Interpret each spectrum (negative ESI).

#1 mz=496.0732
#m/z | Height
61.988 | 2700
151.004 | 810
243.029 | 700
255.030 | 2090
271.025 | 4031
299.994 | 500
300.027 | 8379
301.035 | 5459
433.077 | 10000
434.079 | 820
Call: Not annotated. Energy setting: 27.5.

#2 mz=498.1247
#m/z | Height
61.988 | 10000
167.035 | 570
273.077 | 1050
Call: Tentative formulas, best first: C21H24NO13- (score 0.72, explains 100%). Assuming C21H24NO13-: assigned ions: 273.077 C15H13O5-, 167.035 C8H7O4-. Energy setting: 27.5.

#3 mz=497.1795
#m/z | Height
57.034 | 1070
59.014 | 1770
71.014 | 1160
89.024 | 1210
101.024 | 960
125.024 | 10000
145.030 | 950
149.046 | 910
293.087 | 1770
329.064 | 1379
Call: Low-mass fragments fit 149.046 C5H9O5-, 125.024 C6H5O3-, 101.024 C4H5O3-, 89.024 C3H5O3-, 71.014 C3H3O2-, 59.014 C2H3O2-, 57.034 C3H5O-. Energy setting: 27.5.

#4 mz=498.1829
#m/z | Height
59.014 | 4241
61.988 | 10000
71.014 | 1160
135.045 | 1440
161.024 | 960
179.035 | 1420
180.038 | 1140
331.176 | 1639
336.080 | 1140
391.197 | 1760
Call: Low-mass fragments fit 71.014 C3H3O2-, 59.014 C2H3O2-. Energy setting: 27.5.

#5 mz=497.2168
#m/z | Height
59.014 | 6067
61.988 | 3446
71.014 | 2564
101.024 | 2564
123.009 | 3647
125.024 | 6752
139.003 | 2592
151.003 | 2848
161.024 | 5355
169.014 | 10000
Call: Low-mass fragments fit 125.024 C6H5O3-, 101.024 C4H5O3-, 71.014 C3H3O2-, 59.014 C2H3O2-. Energy setting: 27.5.

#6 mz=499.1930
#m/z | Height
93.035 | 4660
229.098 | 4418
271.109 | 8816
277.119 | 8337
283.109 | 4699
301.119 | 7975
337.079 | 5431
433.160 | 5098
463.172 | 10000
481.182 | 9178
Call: Losses from the precursor: H2O to 481.182, 2 H2O to 463.172. Low-mass fragments fit 93.035 C6H5O-. Often a marker: 93.035 (phenolate); isomers are possible. Energy setting: 27.5.

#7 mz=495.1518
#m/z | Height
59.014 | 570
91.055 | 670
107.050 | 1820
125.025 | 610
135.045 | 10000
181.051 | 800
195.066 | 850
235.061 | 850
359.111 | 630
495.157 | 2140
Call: Ion C23H27O12-, likely [M-H]- of C23H28O12; structure open. Confidence 0.74. Energy setting: 27.5.
Peak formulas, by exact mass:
m/z 495.157 C23H27O12- (precursor)
m/z 235.061 C12H11O5-
m/z 195.066 C10H11O4-
m/z 181.051 C9H9O4-
m/z 135.045 C8H7O2-
m/z 125.025 C6H5O3-
m/z 107.050 C7H7O-
m/z 91.055 C7H7-
m/z 59.014 C2H3O2-

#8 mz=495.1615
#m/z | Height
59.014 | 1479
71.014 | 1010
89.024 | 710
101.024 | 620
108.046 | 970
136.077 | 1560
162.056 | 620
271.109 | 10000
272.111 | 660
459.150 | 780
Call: Ion C22H27N2O11-, likely [M-H]- of C22H28N2O11; structure open. Confidence 0.79. Energy setting: 27.5.
Peak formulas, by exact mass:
m/z 271.109 C15H15N2O3-
m/z 162.056 C9H8NO2-
m/z 136.077 C8H10NO-
m/z 108.046 C6H6NO-
m/z 101.024 C4H5O3-
m/z 89.024 C3H5O3-
m/z 71.014 C3H3O2-
m/z 59.014 C2H3O2-

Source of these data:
Species named by the depositors: Rosa multiflora
Mass spectrometer: Q Exactive
Dataset: Reference metabolome of Rosa multiflora, several tissues, redundant spectra removed
